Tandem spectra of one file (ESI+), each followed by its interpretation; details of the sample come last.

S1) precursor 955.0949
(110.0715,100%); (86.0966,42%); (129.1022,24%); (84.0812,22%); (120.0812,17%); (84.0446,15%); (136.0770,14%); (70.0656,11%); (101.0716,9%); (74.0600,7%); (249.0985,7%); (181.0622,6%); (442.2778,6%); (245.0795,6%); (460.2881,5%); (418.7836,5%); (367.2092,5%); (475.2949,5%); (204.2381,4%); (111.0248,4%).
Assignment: Small ions: 129.1022 C6H13N2O+, 120.0812 C8H10N+, 110.0715 C5H8N3+, 101.0716 C4H9N2O+, 86.0966 C5H12N+, 84.0812 C5H10N+, 84.0446 C4H6NO+, 74.0600 C3H8NO+, 70.0656 C4H8N+. Commonly read as 120.0812 (phenylalanine immonium), 110.0715 (histidine immonium), 86.0966 (leucine or isoleucine immonium), though other structures fit. The spectrum may be mixed. It comes off at 8.6 min. Collision energy 32.

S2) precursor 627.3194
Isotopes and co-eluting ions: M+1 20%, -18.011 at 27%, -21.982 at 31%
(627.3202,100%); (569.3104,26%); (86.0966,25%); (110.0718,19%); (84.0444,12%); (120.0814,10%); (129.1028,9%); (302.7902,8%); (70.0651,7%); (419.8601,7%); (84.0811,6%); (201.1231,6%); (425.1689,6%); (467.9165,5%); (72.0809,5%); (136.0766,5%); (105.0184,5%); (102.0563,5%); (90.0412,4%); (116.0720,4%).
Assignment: Small ions: 129.1028 C6H13N2O+, 120.0814 C8H10N+, 110.0718 C5H8N3+, 105.0184 C3H5O4+, 86.0966 C5H12N+, 84.0811 C5H10N+, 84.0444 C4H6NO+, 72.0809 C4H10N+, 70.0651 C4H8N+. Commonly read as 120.0814 (phenylalanine immonium), 110.0718 (histidine immonium), 86.0966 (leucine or isoleucine immonium), though other structures fit. It comes off at 8.7 min. Collision energy 32.

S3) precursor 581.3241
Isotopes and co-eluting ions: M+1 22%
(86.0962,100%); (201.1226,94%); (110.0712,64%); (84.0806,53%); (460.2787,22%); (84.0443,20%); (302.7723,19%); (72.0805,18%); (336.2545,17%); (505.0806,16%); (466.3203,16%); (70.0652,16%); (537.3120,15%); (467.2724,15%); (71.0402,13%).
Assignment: Small ions: 110.0712 C5H8N3+, 86.0962 C5H12N+, 84.0806 C5H10N+, 84.0443 C4H6NO+, 72.0805 C4H10N+, 70.0652 C4H8N+. Commonly read as 110.0712 (histidine immonium), 86.0962 (leucine or isoleucine immonium), 84.0806 (lysine or pipecolate immonium), though other structures fit. It comes off at 8.8 min. Collision energy 32.

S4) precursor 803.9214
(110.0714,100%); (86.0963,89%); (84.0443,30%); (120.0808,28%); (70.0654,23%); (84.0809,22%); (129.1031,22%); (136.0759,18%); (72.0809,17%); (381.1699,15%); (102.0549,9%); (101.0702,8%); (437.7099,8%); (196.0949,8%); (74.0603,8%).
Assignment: Small ions: 136.0759 C8H10NO+, 120.0808 C8H10N+, 110.0714 C5H8N3+, 102.0549 C4H8NO2+, 86.0963 C5H12N+, 84.0809 C5H10N+, 84.0443 C4H6NO+, 74.0603 C3H8NO+, 72.0809 C4H10N+, 70.0654 C4H8N+. Commonly read as 136.0759 (tyrosine immonium), 120.0808 (phenylalanine immonium), 110.0714 (histidine immonium), though other structures fit. The spectrum may be mixed. It comes off at 8.8 min. Collision energy 32.

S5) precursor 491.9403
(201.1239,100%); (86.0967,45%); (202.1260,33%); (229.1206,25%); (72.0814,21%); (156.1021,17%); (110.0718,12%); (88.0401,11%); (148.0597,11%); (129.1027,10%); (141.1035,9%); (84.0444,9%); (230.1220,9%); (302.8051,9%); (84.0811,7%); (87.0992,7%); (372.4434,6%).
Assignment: Small ions: 156.1021 C8H14NO2+, 129.1027 C6H13N2O+, 86.0967 C5H12N+, 84.0811 C5H10N+, 84.0444 C4H6NO+, 72.0814 C4H10N+. Commonly read as 86.0967 (leucine or isoleucine immonium), though other structures fit. It comes off at 8.8 min. Collision energy 32.

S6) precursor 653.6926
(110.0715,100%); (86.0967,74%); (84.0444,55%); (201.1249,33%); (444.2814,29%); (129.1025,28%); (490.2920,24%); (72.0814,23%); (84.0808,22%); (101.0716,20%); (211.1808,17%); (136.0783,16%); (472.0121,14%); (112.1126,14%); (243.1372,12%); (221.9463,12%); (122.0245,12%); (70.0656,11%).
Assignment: Small ions: 129.1025 C6H13N2O+, 112.1126 C7H14N+, 110.0715 C5H8N3+, 86.0967 C5H12N+, 84.0808 C5H10N+, 84.0444 C4H6NO+, 72.0814 C4H10N+, 70.0656 C4H8N+. Commonly read as 110.0715 (histidine immonium), 86.0967 (leucine or isoleucine immonium), 84.0808 (lysine or pipecolate immonium), though other structures fit. It comes off at 8.9 min. Collision energy 32.

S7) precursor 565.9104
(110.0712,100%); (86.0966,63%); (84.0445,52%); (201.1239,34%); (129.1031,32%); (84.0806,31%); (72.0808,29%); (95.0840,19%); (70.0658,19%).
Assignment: Small ions: 110.0712 C5H8N3+, 86.0966 C5H12N+, 84.0806 C5H10N+, 84.0445 C4H6NO+, 72.0808 C4H10N+. Commonly read as 110.0712 (histidine immonium), 86.0966 (leucine or isoleucine immonium), 84.0806 (lysine or pipecolate immonium), though other structures fit. The spectrum may be mixed. It comes off at 8.9 min. Collision energy 32.

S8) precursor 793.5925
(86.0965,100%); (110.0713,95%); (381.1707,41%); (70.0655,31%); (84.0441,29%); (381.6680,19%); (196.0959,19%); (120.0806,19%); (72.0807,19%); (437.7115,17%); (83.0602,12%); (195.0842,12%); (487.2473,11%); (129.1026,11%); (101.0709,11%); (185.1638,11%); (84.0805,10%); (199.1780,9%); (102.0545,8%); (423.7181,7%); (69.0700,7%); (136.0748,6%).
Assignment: Small ions: 129.1026 C6H13N2O+, 120.0806 C8H10N+, 110.0713 C5H8N3+, 102.0545 C4H8NO2+, 101.0709 C4H9N2O+, 86.0965 C5H12N+, 84.0805 C5H10N+, 84.0441 C4H6NO+, 83.0602 C4H7N2+, 72.0807 C4H10N+, 70.0655 C4H8N+, 69.0700 C5H9+. Commonly read as 120.0806 (phenylalanine immonium), 110.0713 (histidine immonium), 86.0965 (leucine or isoleucine immonium), though other structures fit. The spectrum may be mixed. It comes off at 8.9 min. Collision energy 32.

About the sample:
Instrument: Thermo Q Exactive HF-X Orbitrap
Study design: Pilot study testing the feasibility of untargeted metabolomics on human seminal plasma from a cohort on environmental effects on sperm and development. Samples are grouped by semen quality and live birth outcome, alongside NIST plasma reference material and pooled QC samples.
Run type: pooled QC
Sample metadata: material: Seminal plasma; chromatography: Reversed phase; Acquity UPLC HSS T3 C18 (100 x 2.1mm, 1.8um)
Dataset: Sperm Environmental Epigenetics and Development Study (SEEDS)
